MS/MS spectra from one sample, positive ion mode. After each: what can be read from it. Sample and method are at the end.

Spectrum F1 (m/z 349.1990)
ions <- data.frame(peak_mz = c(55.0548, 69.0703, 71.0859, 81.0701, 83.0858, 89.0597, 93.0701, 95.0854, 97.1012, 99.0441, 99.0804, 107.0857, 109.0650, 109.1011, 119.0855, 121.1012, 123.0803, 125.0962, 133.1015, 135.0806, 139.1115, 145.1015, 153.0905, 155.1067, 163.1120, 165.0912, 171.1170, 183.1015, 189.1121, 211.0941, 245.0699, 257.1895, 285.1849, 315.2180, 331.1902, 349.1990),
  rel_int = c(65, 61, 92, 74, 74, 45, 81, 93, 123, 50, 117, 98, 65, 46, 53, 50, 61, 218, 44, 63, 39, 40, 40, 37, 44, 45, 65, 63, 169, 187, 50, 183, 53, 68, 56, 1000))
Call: By mass alone: 171.1170 C13H15+, 163.1120 C11H15O+, 155.1067 C9H15O2+, 145.1015 C11H13+, 135.0806 C9H11O+, 119.0855 C9H11+, 109.1011 C8H13+, 109.0650 C7H9O+, 107.0857 C8H11+, 99.0804 C6H11O+, 99.0441 C5H7O2+, 97.1012 C7H13+, 95.0854 C7H11+, 93.0701 C7H9+, 89.0597 C4H9O2+, 83.0858 C6H11+, 81.0701 C6H9+, 71.0859 C5H11+, 69.0703 C5H9+, 55.0548 C4H7+. Candidate ion formulas, none certain: C18H30NaO5+, score 0.17. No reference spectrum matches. Eluted at 4.8 min.

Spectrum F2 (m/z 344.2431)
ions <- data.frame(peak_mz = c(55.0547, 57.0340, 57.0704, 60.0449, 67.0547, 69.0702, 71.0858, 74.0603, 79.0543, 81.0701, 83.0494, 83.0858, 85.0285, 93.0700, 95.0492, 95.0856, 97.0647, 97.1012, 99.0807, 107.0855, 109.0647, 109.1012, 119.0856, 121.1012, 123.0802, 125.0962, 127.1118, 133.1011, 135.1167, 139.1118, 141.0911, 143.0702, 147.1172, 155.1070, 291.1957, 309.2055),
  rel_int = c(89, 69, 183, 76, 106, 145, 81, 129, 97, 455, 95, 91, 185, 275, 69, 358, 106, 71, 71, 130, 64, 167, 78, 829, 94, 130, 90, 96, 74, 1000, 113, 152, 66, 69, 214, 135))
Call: Ion C18H34NO5+, likely [M+NH4]+ of C18H30O5; structure open. Eluted at 4.8 min.
Peak assignments: 55.0547 C4H7+ | 57.0340 C3H5O+ | 57.0704 C4H9+ | 67.0547 C5H7+ | 69.0702 C5H9+ | 71.0858 C5H11+ | 79.0543 C6H7+ | 81.0701 C6H9+ | 83.0494 C5H7O+ | 83.0858 C6H11+ | 85.0285 C4H5O2+ | 93.0700 C7H9+ | 95.0492 C6H7O+ | 95.0856 C7H11+ | 97.0647 C6H9O+ | 97.1012 C7H13+ | 99.0807 C6H11O+ | 107.0855 C8H11+ | 109.0647 C7H9O+ | 109.1012 C8H13+ | 119.0856 C9H11+ | 123.0802 C8H11O+ | 127.1118 C8H15O+ | 135.1167 C10H15+ | 139.1118 C9H15O+ | 141.0911 C8H13O2+ | 143.0702 C7H11O3+ | 147.1172 C11H15+ | 155.1070 C9H15O2+ | 291.1957 C18H27O3+ (loss of 2 H2O + NH3) | 309.2055 C18H29O4+ (loss of H2O + NH3)

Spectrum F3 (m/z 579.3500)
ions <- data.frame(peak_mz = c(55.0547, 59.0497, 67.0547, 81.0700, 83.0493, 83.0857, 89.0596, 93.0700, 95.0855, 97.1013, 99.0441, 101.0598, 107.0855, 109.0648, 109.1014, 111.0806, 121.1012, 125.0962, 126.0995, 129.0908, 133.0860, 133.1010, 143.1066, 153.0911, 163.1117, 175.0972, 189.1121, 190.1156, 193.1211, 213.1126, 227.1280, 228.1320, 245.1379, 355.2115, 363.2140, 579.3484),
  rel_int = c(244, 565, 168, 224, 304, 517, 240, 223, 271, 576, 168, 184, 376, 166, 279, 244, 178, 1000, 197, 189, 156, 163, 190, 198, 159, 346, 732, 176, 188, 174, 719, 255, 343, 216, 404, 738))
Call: By mass alone: 143.1066 C8H15O2+, 111.0806 C7H11O+, 109.1014 C8H13+, 109.0648 C7H9O+, 107.0855 C8H11+, 101.0598 C5H9O2+, 99.0441 C5H7O2+, 97.1013 C7H13+, 95.0855 C7H11+, 93.0700 C7H9+, 89.0596 C4H9O2+, 83.0857 C6H11+, 83.0493 C5H7O+, 81.0700 C6H9+, 67.0547 C5H7+, 59.0497 C3H7O+, 55.0547 C4H7+. Candidate ion formulas, none certain: C30H52NaO9+, score 0.08. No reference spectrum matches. Eluted at 4.8 min.

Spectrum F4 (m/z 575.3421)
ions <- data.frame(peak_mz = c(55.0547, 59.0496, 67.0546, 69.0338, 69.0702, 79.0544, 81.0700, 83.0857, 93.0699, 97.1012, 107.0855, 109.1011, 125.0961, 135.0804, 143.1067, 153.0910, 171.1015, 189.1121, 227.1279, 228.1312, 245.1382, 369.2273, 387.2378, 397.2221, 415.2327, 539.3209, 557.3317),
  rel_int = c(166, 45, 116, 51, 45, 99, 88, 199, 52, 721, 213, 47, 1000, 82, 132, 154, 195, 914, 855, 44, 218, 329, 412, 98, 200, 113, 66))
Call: Ion formula probably C29H51O11+. Eluted at 4.8 min.
Peak assignments: 55.0547 C4H7+ | 59.0496 C3H7O+ | 67.0546 C5H7+ | 69.0338 C4H5O+ | 69.0702 C5H9+ | 79.0544 C6H7+ | 81.0700 C6H9+ | 83.0857 C6H11+ | 93.0699 C7H9+ | 97.1012 C7H13+ | 107.0855 C8H11+ | 109.1011 C8H13+ | 135.0804 C9H11O+ | 143.1067 C8H15O2+ | 153.0910 C9H13O2+ | 171.1015 C9H15O3+ | 189.1121 C9H17O4+ | 227.1279 C12H19O4+ | 245.1382 C12H21O5+ | 369.2273 C20H33O6+ | 387.2378 C20H35O7+ | 397.2221 C21H33O7+ | 415.2327 C21H35O8+ | 539.3209 C29H47O9+ (loss of 2 H2O) | 557.3317 C29H49O10+ (loss of H2O)

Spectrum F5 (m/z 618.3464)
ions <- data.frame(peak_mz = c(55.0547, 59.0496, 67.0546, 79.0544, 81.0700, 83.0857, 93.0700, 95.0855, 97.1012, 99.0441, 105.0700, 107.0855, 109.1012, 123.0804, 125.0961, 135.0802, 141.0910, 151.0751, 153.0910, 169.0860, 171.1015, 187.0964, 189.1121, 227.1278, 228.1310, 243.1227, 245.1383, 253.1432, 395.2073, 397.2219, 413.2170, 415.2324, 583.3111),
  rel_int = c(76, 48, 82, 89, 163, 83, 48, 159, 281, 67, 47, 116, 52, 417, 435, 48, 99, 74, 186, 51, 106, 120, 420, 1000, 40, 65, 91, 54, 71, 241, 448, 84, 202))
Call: Neutral losses: H2O + NH3 to 583.3111. By mass alone: 141.0910 C8H13O2+, 123.0804 C8H11O+, 109.1012 C8H13+, 107.0855 C8H11+, 99.0441 C5H7O2+, 97.1012 C7H13+, 95.0855 C7H11+, 83.0857 C6H11+, 81.0700 C6H9+, 79.0544 C6H7+, 67.0546 C5H7+, 55.0547 C4H7+. Candidate ion formulas, none certain: C30H52NO12+, score 0.23. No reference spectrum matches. Eluted at 4.8 min.

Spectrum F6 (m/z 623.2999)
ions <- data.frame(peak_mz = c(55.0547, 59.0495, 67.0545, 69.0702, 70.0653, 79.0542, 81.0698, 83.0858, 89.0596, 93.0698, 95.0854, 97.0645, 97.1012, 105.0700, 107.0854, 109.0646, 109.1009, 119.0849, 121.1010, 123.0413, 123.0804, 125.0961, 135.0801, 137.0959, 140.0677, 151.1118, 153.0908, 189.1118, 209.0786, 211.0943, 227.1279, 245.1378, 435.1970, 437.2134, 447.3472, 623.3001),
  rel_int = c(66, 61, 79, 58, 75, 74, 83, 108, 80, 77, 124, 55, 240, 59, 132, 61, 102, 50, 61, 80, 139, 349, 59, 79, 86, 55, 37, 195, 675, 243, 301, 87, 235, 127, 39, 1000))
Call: By mass alone: 151.1118 C10H15O+, 123.0804 C8H11O+, 119.0849 C9H11+, 109.1009 C8H13+, 107.0854 C8H11+, 105.0700 C8H9+, 97.1012 C7H13+, 95.0854 C7H11+, 93.0698 C7H9+, 89.0596 C4H9O2+, 83.0858 C6H11+, 81.0698 C6H9+, 79.0542 C6H7+, 70.0653 C4H8N+, 69.0702 C5H9+, 67.0545 C5H7+, 59.0495 C3H7O+, 55.0547 C4H7+. No formula scored well. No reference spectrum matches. Eluted at 4.8 min.

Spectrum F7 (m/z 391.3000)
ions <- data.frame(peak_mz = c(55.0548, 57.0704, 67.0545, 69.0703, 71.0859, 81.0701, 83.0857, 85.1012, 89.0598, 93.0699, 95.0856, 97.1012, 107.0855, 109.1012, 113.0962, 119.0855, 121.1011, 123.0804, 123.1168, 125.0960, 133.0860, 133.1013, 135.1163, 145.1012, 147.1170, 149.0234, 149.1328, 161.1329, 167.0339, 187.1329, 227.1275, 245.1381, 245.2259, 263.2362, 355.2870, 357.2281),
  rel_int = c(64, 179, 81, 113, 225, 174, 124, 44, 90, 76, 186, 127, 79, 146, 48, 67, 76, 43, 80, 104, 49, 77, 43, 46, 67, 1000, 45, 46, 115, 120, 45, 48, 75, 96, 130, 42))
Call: By mass alone: 147.1170 C11H15+, 123.1168 C9H15+, 119.0855 C9H11+, 109.1012 C8H13+, 107.0855 C8H11+, 97.1012 C7H13+, 95.0856 C7H11+, 93.0699 C7H9+, 89.0598 C4H9O2+, 83.0857 C6H11+, 81.0701 C6H9+, 71.0859 C5H11+, 69.0703 C5H9+, 67.0545 C5H7+, 57.0704 C4H9+, 55.0548 C4H7+. No formula scored well. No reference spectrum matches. Eluted at 4.8 min.

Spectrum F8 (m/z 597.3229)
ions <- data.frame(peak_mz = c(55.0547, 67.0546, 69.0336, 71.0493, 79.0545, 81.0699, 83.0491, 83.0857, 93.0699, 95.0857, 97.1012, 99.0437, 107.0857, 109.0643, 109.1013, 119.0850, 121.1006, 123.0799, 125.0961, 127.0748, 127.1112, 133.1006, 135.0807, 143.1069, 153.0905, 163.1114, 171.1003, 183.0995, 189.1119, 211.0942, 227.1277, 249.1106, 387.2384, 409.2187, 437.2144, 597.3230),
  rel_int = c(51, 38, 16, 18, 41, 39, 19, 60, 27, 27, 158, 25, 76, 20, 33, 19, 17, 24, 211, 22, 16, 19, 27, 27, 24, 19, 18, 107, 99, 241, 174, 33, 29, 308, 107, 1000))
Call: Ion formula probably C29H50NaO11+. Eluted at 4.8 min.
Peak assignments: 55.0547 C4H7+ | 67.0546 C5H7+ | 69.0336 C4H5O+ | 71.0493 C4H7O+ | 79.0545 C6H7+ | 81.0699 C6H9+ | 83.0491 C5H7O+ | 83.0857 C6H11+ | 93.0699 C7H9+ | 95.0857 C7H11+ | 97.1012 C7H13+ | 99.0437 C5H7O2+ | 107.0857 C8H11+ | 109.0643 C7H9O+ | 109.1013 C8H13+ | 119.0850 C9H11+ | 123.0799 C8H11O+ | 127.0748 C7H11O2+ | 127.1112 C8H15O+ | 135.0807 C9H11O+ | 143.1069 C8H15O2+ | 153.0905 C9H13O2+ | 163.1114 C11H15O+ | 183.0995 C8H16NaO3+ | 189.1119 C9H17O4+ | 211.0942 C9H16NaO4+ | 227.1277 C12H19O4+ | 249.1106 C12H18NaO4+ | 387.2384 C20H35O7+ | 409.2187 C20H34NaO7+ | 437.2144 C21H34NaO8+ | 597.3230 precursor

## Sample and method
Species: Homo sapiens
Instrument: Q Exactive
Material: anal region
Method: C18 positive ESI, Q Exactive
Extract: ethanol-water (9:1)
Clinical group: healthy
Study: Amerindians UrbanizationGradient
